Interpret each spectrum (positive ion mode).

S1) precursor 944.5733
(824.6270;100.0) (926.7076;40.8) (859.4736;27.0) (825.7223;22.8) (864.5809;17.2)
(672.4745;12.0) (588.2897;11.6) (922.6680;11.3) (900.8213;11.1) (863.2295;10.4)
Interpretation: Best ion formula, uncertain: C52H82NO14+. A better scan would help confirm this. Much of the strong signal is not assigned to this ion. Elutes at 2555 s.

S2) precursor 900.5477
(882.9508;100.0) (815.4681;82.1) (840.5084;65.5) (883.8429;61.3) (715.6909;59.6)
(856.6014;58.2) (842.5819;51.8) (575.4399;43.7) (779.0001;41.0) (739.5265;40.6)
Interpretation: Best ion formula, uncertain: C50H78NO13+. Elutes at 2629 s.

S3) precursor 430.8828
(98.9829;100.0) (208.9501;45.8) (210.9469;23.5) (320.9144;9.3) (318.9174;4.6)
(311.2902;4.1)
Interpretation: Reads as inorganic or metal-containing ion. Elutes at 2632 s.

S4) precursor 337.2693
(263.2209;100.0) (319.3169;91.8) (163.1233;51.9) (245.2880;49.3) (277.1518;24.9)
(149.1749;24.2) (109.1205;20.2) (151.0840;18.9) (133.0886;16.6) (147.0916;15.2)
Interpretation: Small ions: 163.1233 C10H15N2+. Elutes at 2658 s.

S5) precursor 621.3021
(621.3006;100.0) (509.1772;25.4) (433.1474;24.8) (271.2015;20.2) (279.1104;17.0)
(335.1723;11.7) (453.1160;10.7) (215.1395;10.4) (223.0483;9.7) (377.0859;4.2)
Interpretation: Candidate ion formulas, none certain: C31H45N2O11+, score 0.12. Elutes at 2662 s.

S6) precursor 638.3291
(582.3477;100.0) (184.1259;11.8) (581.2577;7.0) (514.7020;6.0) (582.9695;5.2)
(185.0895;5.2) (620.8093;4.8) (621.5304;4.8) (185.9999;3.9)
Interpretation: Candidate ion formulas, none certain: C29H53NO12P+, score 0.24. Elutes at 2696 s.

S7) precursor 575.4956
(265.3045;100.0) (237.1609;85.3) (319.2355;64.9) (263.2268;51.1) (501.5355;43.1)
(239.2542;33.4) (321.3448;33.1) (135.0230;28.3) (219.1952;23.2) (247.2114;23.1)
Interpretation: No annotation. Elutes at 2700 s.

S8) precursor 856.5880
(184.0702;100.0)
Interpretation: Best ion formula, uncertain: C50H83NO8P+. A better scan would help confirm this. Elutes at 2711 s.

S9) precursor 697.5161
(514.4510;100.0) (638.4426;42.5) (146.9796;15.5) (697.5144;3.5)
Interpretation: Precursor loses C3H9N to 638.4426. Candidate ion formulas, none certain: C42H69N2O6+, score 0.23. Elutes at 2727 s.

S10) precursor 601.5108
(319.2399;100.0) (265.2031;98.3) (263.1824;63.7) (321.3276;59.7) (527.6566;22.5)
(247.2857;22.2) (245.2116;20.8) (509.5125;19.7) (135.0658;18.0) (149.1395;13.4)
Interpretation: Small ions: 149.1395 C5H17N4O+. Elutes at 2756 s.

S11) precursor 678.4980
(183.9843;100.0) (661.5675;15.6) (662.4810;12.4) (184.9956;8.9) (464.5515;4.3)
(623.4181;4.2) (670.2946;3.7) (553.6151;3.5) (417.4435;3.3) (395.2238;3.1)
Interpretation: Candidate ion formulas, none certain: C36H72NO8S+, score 0.12. Elutes at 2777 s.

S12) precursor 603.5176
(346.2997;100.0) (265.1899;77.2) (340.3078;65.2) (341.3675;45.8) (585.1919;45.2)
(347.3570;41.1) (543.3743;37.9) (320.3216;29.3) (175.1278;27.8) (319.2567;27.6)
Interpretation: Unassigned. Elutes at 2831 s.

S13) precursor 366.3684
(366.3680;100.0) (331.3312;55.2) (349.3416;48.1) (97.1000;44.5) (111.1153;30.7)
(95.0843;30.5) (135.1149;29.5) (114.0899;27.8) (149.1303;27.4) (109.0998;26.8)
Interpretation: Precursor loses NH3 to 349.3416, H2O + NH3 to 331.3312. Elutes at 2836 s.

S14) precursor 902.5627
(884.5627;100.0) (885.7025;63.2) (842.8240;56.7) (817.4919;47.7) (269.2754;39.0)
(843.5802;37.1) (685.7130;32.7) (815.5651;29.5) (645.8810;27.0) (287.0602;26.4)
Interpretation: Best ion formula, uncertain: C50H80NO13+. Elutes at 2858 s.

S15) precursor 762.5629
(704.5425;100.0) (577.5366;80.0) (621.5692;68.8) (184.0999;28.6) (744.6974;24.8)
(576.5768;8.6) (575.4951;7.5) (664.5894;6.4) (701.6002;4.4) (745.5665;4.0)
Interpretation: Best ion formula, uncertain: C41H81NO9P+. A better scan would help confirm this. Elutes at 2911 s.

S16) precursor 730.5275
(184.0271;100.0) (512.3123;29.7) [C32H40N4O2+•] (670.4265;29.1) (713.6284;17.3) (442.2634;16.8) [C29H34N2O2+•]
(671.5883;16.7) (688.4287;13.1) (552.6051;12.7) (494.5760;12.2) (712.7000;11.2)
Interpretation: Best ion formula, uncertain: C44H68N5O4+. Elutes at 2917 s.
Structure candidates for C44H67N5O4 [M+H]+, most likely first: Ibrexafungerp, CC(C)C(C)C1(C)CCC2(C)C3CCC4C5(COCC4(C)C(OCC(C)(N)C(C)(C)C)C(n4ncnc4-c4ccncc4)C5)C3=CCC2(C)C1C(=O)O 47%; other 53%

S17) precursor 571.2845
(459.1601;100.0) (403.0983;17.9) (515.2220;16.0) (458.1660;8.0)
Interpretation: Precursor loses C4H8 to 515.2220. Candidate ion formulas, none certain: C27H43N2O11+, score 0.08. Elutes at 2925 s.

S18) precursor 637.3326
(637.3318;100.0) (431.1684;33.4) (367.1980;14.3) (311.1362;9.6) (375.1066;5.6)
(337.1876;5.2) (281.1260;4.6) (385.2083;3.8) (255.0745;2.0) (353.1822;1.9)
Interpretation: Candidate ion formulas, none certain: C32H49N2O11+, score 0.11. Elutes at 2930 s.

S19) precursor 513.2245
(401.1009;100.0) [C22H18NaO6+] (457.1624;64.2) [C26H26NaO6+ (loss of C4H8)] (345.0393;50.5)
Interpretation: Best ion formula, uncertain: C30H34NaO6+. Elutes at 2933 s.

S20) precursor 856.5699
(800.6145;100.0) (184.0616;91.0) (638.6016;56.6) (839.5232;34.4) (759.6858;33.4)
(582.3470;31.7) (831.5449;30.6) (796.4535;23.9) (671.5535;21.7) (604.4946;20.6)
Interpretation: Best ion formula, uncertain: C46H83NO11P+. Elutes at 2938 s.

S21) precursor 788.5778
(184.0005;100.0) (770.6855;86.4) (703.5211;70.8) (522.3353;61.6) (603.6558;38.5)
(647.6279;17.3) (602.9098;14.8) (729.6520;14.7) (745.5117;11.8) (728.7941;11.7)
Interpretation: Best ion formula, uncertain: C43H83NO9P+. A better scan would help confirm this. Elutes at 2962 s.

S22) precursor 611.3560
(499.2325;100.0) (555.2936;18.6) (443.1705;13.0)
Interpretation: Precursor loses C4H8 to 555.2936. Candidate ion formulas, none certain: C36H51O8+, score 0.12. Elutes at 2972 s.

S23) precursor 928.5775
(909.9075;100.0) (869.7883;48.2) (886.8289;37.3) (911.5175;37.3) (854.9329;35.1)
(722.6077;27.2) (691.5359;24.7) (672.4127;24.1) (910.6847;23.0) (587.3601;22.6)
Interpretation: Best ion formula, uncertain: C52H82NO13+. A better scan would help confirm this. Much of the strong signal is not assigned to this ion. Elutes at 2975 s.

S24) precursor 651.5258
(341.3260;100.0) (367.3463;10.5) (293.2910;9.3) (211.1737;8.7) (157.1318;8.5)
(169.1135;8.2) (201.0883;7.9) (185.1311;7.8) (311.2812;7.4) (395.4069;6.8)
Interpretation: Unassigned. Elutes at 2976 s.

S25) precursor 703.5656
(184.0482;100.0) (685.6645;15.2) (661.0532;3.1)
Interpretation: Best ion formula, uncertain: C39H78N2O6P+. What was isolated is the M+2 isotope of that ion. Elutes at 2983 s.

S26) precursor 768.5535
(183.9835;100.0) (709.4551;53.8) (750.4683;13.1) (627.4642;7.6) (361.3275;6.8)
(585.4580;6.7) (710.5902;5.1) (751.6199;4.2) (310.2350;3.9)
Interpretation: Best ion formula, uncertain: C43H79NO8P+. Much of the strong signal is not assigned to this ion. Elutes at 3002 s.

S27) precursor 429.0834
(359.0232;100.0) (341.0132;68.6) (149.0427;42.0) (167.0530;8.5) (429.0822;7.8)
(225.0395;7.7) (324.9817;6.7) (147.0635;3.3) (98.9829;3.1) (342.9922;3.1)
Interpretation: Reads as magnesium adduct ion (MgC18H19N3O6S+). Elutes at 3036 s.

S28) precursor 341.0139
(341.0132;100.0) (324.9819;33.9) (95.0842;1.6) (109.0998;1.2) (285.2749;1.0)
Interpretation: Candidate ion formulas, none certain: C13H9O11+, score 0.49. Elutes at 3037 s.

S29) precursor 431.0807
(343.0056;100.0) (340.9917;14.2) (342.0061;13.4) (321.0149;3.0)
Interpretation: Reads as inorganic or metal-containing ion. A better scan would help confirm this. Elutes at 3042 s.

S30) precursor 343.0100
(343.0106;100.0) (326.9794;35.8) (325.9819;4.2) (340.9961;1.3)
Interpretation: Reads as inorganic or metal-containing ion. Elutes at 3044 s.

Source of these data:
Sample origin: Homo sapiens
Acquired on: LTQ Orbitrap Velos
Study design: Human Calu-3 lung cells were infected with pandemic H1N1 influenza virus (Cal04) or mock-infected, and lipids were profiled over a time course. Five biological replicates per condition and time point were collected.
This injection: strain: Calu-3; extract: MPLEx chloroform/methanol, organic phase (lipids); material: cultured lung cells, lipid extract; method: lipidomics LC-MS/MS, positive mode, C18 column, LTQ Orbitrap Velos; treatment: mock infection; time: 12 h
Dataset: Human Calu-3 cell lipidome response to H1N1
